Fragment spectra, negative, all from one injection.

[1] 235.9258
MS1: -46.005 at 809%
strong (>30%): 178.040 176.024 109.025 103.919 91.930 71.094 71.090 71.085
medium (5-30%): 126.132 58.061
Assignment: Reads as inorganic or metal-containing ion. A better scan would help confirm this. (p = 0.78). Observed at 39.2 min. Energy setting: 21.5.

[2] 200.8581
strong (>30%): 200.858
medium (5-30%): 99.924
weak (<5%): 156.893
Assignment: Reads as inorganic or metal-containing ion. A better scan would help confirm this. (p = 0.78). Observed at 39.2 min. Energy setting: 21.5.

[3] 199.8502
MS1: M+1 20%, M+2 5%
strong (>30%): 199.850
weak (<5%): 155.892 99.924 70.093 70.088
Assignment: Reads as inorganic or metal-containing ion. A better scan would help confirm this. (p = 0.78). Observed at 39.2 min. Energy setting: 21.5.

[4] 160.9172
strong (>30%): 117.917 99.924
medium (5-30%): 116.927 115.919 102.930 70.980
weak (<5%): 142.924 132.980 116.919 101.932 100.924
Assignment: Reads as inorganic or metal-containing ion. (p = 0.80) The spectrum may be mixed. Observed at 39.2 min. Energy setting: 21.5.

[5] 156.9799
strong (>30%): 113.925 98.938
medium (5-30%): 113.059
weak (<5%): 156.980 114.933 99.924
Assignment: Reads as inorganic or metal-containing ion. (p = 0.80). Observed at 39.2 min. Energy setting: 21.5.

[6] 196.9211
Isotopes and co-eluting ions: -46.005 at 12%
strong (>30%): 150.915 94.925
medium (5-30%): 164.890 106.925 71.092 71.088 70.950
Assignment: Reads as inorganic or metal-containing ion. A better scan would help confirm this. (p = 0.78). Observed at 39.2 min. Energy setting: 21.5.

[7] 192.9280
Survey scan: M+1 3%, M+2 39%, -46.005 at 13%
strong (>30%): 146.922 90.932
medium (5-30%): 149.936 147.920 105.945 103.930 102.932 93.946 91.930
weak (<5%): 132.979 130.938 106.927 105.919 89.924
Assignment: Reads as inorganic or metal-containing ion. (p = 0.80). Observed at 39.2 min. Energy setting: 21.5.

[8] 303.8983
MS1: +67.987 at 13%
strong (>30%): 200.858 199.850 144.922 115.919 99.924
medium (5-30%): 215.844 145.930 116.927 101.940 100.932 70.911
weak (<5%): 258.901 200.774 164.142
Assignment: Reads as inorganic or metal-containing ion. (p = 0.80). Observed at 39.2 min. Energy setting: 21.5.

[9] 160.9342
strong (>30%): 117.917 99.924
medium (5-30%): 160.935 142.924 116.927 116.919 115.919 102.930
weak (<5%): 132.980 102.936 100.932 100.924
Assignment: Reads as inorganic or metal-containing ion. (p = 0.80) The spectrum may be mixed. Observed at 39.2 min. Energy setting: 21.5.

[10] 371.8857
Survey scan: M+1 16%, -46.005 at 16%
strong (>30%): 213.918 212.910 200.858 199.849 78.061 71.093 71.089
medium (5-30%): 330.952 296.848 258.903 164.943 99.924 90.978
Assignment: Reads as inorganic or metal-containing ion. (p = 0.65). Observed at 39.2 min. Energy setting: 21.5.

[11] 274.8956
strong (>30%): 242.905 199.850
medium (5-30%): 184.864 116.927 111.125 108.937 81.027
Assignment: Reads as inorganic or metal-containing ion. (p = 0.80). Observed at 39.2 min. Energy setting: 21.5.

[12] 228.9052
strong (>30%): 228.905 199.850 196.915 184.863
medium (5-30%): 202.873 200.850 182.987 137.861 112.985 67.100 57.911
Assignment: Reads as inorganic or metal-containing ion. (p = 0.80) The spectrum may be mixed. Observed at 39.2 min. Energy setting: 21.5.

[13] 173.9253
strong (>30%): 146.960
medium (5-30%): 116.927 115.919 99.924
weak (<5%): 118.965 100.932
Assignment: Reads as inorganic or metal-containing ion. (p = 0.80). Observed at 39.2 min. Energy setting: 21.5.

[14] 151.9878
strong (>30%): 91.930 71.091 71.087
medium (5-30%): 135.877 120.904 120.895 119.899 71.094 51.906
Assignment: Reads as inorganic or metal-containing ion. (p = 0.80). Observed at 39.2 min. Energy setting: 21.5.

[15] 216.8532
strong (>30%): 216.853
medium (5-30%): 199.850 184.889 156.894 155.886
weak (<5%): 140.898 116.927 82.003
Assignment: Reads as inorganic or metal-containing ion. (p = 0.80). Observed at 39.3 min. Energy setting: 21.5.

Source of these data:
Organism: Solanum lycopersicum
Instrument: Thermo Q Exactive Plus Orbitrap
Study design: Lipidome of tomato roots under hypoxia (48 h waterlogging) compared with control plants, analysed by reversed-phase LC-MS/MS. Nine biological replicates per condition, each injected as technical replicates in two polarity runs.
Run details: treatment: control (no waterlogging); strain: Moneymaker; material: roots; extract: isopropanol/chloroform/methanol lipid extraction; method: C30 reversed phase, negative mode
Data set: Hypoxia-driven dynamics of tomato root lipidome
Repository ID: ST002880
